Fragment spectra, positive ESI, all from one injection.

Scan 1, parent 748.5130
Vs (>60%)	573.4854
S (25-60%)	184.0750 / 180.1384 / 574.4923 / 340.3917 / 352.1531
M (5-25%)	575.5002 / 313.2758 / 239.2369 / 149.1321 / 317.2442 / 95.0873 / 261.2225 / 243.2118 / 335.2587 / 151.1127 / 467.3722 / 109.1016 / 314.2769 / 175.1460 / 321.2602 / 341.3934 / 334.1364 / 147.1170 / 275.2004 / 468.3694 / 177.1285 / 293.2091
Best ion formula, uncertain: C39H75NO10P+. This scan alone may not settle the call. Eluted at 492 s.

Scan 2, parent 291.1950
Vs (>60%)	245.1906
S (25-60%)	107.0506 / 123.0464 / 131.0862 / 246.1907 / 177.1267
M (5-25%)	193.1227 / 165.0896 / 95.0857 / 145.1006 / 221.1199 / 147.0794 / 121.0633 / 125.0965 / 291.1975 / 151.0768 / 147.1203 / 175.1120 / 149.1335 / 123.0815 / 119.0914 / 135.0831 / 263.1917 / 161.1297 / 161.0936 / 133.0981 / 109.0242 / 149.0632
Ion formula C18H27O3+; adduct and structure open. This ion alone may not settle the call. Eluted at 327 s.

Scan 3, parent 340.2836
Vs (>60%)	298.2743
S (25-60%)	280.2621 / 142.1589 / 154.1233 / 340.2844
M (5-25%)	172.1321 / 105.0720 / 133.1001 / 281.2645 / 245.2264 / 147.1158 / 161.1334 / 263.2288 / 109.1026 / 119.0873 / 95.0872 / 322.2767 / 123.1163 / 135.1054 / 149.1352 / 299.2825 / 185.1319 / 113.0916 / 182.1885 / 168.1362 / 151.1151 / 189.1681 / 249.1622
Losses from the precursor: C2H2O to 298.2743. By mass alone: 154.1233 C9H16NO+, 142.1589 C9H20N+. Eluted at 410 s.

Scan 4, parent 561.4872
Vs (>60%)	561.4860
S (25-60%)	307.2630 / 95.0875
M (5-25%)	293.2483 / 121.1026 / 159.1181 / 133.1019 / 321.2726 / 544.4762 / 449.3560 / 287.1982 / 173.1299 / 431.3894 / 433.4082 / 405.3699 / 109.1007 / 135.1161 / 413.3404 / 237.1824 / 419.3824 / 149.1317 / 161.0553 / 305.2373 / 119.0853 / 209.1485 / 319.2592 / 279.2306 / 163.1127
Ion formula C36H65O4+; adduct and structure open. Eluted at 382 s.

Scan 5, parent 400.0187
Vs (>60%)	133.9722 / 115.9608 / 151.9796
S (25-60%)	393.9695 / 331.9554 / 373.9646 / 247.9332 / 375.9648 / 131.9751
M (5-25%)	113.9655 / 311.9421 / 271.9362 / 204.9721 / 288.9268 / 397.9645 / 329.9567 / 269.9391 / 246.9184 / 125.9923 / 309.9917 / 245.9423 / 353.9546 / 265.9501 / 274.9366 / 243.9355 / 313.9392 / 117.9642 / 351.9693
Reads as inorganic or metal-containing ion. Confidence 0.80. Eluted at 768 s.

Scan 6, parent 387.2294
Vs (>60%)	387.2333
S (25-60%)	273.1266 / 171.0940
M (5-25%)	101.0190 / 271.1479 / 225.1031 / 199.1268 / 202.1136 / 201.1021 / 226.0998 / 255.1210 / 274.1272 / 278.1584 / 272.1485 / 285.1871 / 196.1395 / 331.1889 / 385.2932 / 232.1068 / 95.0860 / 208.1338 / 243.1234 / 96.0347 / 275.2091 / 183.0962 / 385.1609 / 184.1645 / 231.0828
By mass alone: 95.0860 C7H11+. Eluted at 248 s.

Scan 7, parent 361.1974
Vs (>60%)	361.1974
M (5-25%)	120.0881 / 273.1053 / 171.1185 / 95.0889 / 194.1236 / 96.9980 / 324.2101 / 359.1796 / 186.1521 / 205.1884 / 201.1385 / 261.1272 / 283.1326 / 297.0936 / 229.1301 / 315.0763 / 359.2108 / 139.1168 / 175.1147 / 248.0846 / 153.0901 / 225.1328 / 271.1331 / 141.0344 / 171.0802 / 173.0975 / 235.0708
Ion formula C19H30NaO5+; adduct and structure open. This ion alone may not settle the call. Eluted at 276 s.

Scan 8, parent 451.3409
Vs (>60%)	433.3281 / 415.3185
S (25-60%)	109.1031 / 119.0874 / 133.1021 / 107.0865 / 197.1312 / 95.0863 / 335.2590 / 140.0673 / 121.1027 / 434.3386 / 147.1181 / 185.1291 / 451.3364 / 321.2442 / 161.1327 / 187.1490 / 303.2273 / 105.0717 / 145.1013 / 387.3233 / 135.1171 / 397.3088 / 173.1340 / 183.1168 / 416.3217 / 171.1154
Ion formula C27H47O5+; adduct and structure open. Eluted at 390 s.

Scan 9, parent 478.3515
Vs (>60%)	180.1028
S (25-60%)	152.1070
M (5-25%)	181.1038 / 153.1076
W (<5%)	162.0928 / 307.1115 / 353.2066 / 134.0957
Candidate ion formulas, none certain: C28H48NO5+ 0.68. Top candidate: [M+H]+ of C28H47NO5. Assuming C28H48NO5+: fragment formulas: 180.1028 C10H14NO2+, 152.1070 C9H14NO+. Eluted at 429 s.

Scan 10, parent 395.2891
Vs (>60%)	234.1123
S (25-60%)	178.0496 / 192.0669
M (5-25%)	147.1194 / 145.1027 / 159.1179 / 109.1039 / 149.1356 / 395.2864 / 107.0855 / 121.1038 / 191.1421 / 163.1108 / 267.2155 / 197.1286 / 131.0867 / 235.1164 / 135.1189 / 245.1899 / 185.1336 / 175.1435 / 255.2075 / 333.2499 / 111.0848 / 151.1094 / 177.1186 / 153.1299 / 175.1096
By mass alone: 159.1179 C12H15+, 107.0855 C8H11+. Eluted at 240 s.

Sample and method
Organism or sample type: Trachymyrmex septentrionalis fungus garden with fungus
Acquired on: maXis
Study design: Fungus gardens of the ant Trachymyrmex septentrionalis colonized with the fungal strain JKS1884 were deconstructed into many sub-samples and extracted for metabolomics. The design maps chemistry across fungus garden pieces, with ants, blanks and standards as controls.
Strain: JKS1884
Extract: dichloromethane-methanol 2:1
Material: fungus garden
Method: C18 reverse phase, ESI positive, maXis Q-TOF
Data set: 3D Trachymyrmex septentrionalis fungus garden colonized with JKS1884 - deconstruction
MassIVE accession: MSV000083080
